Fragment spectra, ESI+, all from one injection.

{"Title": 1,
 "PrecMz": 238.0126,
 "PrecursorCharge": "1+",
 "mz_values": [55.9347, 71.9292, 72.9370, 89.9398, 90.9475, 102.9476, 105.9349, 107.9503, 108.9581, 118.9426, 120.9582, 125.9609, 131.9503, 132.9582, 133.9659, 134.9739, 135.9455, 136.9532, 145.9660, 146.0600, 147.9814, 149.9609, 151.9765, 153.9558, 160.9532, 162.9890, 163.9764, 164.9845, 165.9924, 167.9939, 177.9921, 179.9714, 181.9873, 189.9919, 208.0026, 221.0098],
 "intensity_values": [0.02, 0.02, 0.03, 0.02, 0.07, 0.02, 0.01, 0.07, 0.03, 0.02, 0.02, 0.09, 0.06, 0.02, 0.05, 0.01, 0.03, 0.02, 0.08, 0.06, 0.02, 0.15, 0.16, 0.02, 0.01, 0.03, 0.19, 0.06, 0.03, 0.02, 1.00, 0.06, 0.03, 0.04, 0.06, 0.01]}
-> Likely inorganic or metal-containing ion. Confidence 0.80. Observed at 96 s.

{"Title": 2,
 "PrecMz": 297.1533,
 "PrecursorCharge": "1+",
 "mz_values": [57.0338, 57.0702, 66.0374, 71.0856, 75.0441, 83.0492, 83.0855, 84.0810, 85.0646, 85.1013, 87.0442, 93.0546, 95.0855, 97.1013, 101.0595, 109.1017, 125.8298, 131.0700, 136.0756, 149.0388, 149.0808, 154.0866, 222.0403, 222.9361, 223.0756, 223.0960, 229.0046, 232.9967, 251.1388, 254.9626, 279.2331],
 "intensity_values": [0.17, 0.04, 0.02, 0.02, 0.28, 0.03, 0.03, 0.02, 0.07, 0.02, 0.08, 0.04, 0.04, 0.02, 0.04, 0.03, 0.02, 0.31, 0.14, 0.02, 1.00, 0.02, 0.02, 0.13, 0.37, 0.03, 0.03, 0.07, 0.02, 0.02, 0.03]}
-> Ion formula probably C12H25O8+. Confidence 0.85. Observed at 93 s.
Peaks:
- 57.0338: C3H5O+
- 75.0441: C3H7O2+
- 85.0646: C5H9O+
- 87.0442: C4H7O2+
- 131.0700: C6H11O3+
- 149.0808: C6H13O4+

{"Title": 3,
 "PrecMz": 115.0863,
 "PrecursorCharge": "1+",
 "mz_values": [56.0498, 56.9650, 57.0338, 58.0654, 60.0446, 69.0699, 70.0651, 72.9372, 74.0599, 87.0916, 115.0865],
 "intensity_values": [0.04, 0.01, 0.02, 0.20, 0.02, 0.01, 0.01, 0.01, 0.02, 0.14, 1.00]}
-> Tentatively 1,3-Dimethyl-2-imidazolidinone, CN1CCN(C)C1=O (C5H10N2O, [M+H]+). Confidence 0.67. Observed at 105 s.
Candidates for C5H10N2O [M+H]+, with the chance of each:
- 1,3-Dimethyl-2-imidazolidinone, CN1CCN(C)C1=O 0.67
- 1-methylpiperazin-2-one, CN1CCNCC1=O 0.07
- something else 0.26
Peaks:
- 56.0498: C3H6N+ (loss of C2H5NO)
- 57.0338: C3H5O+ (loss of C2H6N2)
- 58.0654: C3H8N+ (loss of C2H3NO)
- 60.0446: C2H6NO+ (loss of C3H5N)
- 74.0599: C3H8NO+ (loss of C2H3N)
- 87.0916: C4H11N2+ (loss of CO)
- 115.0865: C5H11N2O+ (precursor)

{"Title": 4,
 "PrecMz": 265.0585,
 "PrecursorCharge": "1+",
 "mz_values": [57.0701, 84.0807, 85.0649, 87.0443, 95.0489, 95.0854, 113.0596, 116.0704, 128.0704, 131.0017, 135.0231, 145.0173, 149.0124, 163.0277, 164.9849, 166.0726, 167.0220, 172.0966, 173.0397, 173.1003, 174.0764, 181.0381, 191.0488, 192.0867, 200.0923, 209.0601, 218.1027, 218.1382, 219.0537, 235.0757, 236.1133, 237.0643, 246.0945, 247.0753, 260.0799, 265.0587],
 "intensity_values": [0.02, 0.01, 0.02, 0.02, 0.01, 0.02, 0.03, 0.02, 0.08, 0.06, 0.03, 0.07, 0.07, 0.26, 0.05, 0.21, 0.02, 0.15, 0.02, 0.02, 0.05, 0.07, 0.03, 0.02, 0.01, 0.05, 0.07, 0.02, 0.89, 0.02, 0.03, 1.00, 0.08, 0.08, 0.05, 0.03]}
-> Probably not a sample metabolite as such: calcium adduct ion, CaC8H17O7+. Confidence 0.57. Observed at 112 s.

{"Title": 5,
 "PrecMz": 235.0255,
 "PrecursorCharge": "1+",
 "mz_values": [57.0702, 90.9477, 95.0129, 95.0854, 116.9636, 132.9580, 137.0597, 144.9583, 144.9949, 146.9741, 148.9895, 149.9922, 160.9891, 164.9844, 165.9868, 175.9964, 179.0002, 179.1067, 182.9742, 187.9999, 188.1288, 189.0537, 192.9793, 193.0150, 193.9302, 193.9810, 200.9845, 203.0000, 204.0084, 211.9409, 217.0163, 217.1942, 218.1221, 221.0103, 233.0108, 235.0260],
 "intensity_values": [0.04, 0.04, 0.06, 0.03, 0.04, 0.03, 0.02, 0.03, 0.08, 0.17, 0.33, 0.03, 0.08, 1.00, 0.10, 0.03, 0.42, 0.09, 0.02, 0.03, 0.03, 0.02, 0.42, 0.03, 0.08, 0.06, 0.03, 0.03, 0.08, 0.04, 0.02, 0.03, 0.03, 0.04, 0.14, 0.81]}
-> Probably not a sample metabolite as such: iron adduct ion, FeC7H15O5+. Confidence 0.94. Observed at 109 s.

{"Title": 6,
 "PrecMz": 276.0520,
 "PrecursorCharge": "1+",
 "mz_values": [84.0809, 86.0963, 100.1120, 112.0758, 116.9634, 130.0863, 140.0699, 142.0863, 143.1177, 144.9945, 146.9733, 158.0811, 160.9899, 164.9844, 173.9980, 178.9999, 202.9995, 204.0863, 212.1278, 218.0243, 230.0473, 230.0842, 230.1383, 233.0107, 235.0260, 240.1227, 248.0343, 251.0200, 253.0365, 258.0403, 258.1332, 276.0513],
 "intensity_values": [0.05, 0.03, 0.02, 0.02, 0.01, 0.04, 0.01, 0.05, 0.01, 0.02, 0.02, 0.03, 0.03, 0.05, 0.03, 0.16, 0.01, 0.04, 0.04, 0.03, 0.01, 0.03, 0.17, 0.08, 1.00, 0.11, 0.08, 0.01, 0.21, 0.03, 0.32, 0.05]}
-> Probably not a sample metabolite as such: iron adduct ion, FeC9H18NO5+. Confidence 0.74. Observed at 111 s.

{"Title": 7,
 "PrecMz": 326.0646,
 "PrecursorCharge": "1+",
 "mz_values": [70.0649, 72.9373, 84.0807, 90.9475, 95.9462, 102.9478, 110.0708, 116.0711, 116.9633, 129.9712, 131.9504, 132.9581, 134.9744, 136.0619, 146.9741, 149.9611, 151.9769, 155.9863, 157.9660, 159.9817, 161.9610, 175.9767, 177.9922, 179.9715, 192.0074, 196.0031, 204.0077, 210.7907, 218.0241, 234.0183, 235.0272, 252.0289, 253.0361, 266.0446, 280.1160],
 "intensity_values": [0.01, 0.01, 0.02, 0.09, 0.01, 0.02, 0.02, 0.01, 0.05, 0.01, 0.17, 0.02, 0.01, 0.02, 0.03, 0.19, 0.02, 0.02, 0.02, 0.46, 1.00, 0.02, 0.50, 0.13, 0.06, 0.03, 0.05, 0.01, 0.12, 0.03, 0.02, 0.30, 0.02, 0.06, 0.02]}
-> Probably not a sample metabolite as such: iron adduct ion, FeC10H22O8+. Confidence 0.85. Observed at 109 s.

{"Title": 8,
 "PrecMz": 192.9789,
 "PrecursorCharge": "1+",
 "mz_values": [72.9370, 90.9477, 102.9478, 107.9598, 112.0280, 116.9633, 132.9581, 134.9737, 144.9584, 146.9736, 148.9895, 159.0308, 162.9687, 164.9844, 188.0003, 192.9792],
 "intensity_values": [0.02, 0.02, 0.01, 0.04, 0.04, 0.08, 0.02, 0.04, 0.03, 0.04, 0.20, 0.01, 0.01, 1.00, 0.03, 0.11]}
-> Likely inorganic or metal-containing ion. Confidence 0.80. Observed at 90 s.

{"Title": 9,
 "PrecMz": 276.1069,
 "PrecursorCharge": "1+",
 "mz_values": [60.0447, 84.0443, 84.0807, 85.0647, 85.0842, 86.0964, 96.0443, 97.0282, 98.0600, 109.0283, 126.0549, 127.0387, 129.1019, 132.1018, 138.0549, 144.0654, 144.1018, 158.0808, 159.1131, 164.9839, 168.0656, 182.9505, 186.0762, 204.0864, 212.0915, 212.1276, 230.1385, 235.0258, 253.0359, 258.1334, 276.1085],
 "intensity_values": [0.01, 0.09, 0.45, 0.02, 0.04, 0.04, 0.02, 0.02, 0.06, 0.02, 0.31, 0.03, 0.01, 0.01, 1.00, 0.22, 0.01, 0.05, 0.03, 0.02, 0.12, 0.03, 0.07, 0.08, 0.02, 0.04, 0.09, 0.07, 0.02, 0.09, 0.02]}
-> Likely N-Acetylmuramic Acid, CC(=O)NC1C(O)OC(CO)C(O)C1OC(C)C(=O)O (C11H19NO8, [M+H-H2O]+). Confidence 0.73. Observed at 92 s.
Candidates, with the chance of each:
- N-Acetylmuramic Acid, CC(=O)NC1C(O)OC(CO)C(O)C1OC(C)C(=O)O as [M+H-H2O]+ 0.73
- CC(O)=NC1C2OCC(O2)C(O)C1OC(C)C(=O)O as [M+H]+ 0.13
- something else 0.14
Peaks:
- 84.0443: C4H6NO+
- 84.0807: C5H10N+
- 86.0964: C5H12N+
- 98.0600: C5H8NO+
- 126.0549: C6H8NO2+
- 138.0549: C7H8NO2+
- 144.0654: C6H10NO3+
- 158.0808: C7H12NO3+
- 168.0656: C8H10NO3+
- 186.0762: C8H12NO4+ (loss of C3H6O3)
- 204.0864: C8H14NO5+ HexNAc oxonium
- 276.1085: C11H18NO7+ (precursor)

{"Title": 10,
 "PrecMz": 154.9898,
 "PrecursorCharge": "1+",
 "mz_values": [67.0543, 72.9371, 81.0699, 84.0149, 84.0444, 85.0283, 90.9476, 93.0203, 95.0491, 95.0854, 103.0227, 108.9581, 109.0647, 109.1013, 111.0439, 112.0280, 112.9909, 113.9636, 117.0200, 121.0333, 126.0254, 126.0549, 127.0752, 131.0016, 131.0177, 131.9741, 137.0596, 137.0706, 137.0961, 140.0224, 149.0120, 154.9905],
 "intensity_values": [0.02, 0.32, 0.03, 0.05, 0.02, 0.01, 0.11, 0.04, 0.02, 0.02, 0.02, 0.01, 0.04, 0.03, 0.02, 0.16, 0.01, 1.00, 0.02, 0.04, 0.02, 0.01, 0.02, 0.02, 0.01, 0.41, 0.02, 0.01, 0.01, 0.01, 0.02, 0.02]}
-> Likely inorganic or metal-containing ion. Confidence 0.80. Observed at 91 s.

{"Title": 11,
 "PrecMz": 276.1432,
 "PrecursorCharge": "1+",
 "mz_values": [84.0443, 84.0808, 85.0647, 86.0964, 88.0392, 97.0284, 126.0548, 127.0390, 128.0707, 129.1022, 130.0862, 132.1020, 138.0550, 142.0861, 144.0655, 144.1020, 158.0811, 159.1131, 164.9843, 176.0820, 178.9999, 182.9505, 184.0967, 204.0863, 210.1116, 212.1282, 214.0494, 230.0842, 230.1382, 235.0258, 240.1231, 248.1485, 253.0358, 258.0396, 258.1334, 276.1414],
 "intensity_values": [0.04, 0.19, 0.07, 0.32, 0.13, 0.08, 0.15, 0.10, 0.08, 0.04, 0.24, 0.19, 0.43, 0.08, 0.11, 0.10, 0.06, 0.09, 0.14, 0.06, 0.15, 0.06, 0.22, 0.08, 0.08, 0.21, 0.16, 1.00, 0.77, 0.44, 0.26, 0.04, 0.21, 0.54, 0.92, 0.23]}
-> Ion formula C12H22NO6+; adduct and structure open. A better scan would help confirm this. Confidence 0.95. Observed at 100 s.
Candidates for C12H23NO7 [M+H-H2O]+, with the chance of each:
- CC(C)CC(NC(C=O)C(O)C(O)C(O)CO)C(=O)O 0.23
- CC(C)CC(NCC(=O)C(O)C(O)C(O)CO)C(=O)O 0.05
- something else 0.72
Peaks:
- 84.0808: C5H10N+
- 85.0647: C5H9O+
- 86.0964: C5H12N+
- 88.0392: C3H6NO2+
- 97.0284: C5H5O2+
- 126.0548: C6H8NO2+
- 127.0390: C6H7O3+
- 128.0707: C6H10NO2+
- 130.0862: C6H12NO2+
- 132.1020: C6H14NO2+
- 138.0550: C7H8NO2+
- 142.0861: C7H12NO2+
- 144.0655: C6H10NO3+
- 144.1020: C7H14NO2+
- 158.0811: C7H12NO3+
- 184.0967: C9H14NO3+ (loss of C3H8O3)
- 204.0863: C8H14NO5+ (loss of C4H8O)
- 210.1116: C11H16NO3+ (loss of CH6O3)
- 212.1282: C11H18NO3+ (loss of CH2O2 + H2O)
- 230.1382: C11H20NO4+ (loss of CH2O2)
- 240.1231: C12H18NO4+ (loss of 2 H2O)
- 258.1334: C12H20NO5+ (loss of H2O)
- 276.1414: C12H22NO6+ (precursor)

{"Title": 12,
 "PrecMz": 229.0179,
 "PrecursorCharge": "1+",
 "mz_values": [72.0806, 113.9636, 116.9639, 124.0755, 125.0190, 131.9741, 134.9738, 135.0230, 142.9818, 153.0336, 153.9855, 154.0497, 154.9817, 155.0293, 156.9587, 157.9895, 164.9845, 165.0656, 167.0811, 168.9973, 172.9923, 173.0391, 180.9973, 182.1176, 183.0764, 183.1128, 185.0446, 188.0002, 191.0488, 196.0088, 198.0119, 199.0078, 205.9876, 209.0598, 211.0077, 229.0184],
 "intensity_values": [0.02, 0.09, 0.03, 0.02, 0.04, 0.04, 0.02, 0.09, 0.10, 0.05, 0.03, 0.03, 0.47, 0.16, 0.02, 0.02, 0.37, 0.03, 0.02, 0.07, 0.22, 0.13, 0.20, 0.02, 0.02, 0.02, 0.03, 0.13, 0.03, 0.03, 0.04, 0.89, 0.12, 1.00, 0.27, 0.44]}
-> Neutral losses: H2O to 211.0077, CH2O to 199.0078. No formula scored well. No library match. Observed at 103 s.

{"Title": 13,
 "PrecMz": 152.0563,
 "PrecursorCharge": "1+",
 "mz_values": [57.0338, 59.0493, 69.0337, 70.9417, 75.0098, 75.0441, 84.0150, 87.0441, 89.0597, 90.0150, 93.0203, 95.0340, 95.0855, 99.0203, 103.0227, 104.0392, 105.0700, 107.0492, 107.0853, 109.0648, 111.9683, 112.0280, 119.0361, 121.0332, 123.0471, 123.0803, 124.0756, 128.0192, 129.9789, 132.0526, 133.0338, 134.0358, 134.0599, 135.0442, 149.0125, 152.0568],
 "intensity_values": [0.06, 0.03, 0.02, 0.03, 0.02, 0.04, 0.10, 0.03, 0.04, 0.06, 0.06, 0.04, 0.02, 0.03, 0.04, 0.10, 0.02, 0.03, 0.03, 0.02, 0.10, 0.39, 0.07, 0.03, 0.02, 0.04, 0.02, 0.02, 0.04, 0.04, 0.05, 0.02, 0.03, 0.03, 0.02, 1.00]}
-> Ion formula probably C5H6N5O+. This spectrum alone may not be enough to confirm it. Observed at 100 s.

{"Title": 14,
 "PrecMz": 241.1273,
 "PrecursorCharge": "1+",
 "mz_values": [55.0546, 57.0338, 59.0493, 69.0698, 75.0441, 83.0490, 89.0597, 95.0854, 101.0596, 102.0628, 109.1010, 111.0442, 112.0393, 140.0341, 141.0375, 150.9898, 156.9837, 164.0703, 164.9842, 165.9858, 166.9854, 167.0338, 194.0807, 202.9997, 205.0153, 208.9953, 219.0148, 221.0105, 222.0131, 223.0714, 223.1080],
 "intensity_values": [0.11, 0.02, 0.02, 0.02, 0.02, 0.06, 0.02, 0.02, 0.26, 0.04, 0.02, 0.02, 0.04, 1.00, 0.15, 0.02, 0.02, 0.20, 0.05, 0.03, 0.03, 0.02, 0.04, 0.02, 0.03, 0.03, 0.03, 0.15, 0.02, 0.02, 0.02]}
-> Ion formula probably C9H21O7+. A better scan would help confirm this. Much of the strong signal is not assigned to this ion. Observed at 90 s.

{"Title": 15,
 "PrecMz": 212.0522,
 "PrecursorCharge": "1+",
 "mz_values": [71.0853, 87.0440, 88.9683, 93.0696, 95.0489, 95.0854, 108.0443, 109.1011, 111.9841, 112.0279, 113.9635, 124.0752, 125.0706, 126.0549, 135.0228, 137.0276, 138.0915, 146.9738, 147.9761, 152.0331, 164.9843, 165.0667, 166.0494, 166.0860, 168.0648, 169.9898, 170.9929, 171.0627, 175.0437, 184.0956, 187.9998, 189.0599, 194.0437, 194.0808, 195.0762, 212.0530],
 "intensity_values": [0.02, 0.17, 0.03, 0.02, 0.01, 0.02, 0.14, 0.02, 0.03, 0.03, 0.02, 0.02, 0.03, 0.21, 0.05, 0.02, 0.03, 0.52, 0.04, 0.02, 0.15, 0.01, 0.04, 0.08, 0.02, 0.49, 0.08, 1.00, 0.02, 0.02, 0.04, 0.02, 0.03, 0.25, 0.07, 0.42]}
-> Ion formula C7H11NNaO5+; adduct and structure open. This ion alone may not settle the call. Much of the strong signal is not assigned to this ion. Observed at 91 s.

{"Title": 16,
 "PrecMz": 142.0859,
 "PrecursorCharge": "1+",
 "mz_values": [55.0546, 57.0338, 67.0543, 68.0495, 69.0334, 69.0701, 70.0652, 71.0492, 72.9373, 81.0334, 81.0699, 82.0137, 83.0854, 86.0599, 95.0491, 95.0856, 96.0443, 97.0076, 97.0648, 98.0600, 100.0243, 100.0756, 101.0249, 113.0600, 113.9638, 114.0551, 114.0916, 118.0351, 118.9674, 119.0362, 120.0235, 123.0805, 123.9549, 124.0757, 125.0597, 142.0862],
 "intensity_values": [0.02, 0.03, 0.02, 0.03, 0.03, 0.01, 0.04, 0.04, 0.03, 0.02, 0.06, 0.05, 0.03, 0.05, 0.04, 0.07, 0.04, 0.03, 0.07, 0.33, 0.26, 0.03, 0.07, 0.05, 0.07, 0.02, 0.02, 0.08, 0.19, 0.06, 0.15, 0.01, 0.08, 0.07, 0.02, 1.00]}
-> Ion formula probably C7H12NO2+. Observed at 106 s.

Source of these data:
Organism: Gorilla gorilla
Instrument: Q Exactive
Material: feces
Extract: 50% methanol
Method: LC-MS/MS, Q Exactive, DDA
Study: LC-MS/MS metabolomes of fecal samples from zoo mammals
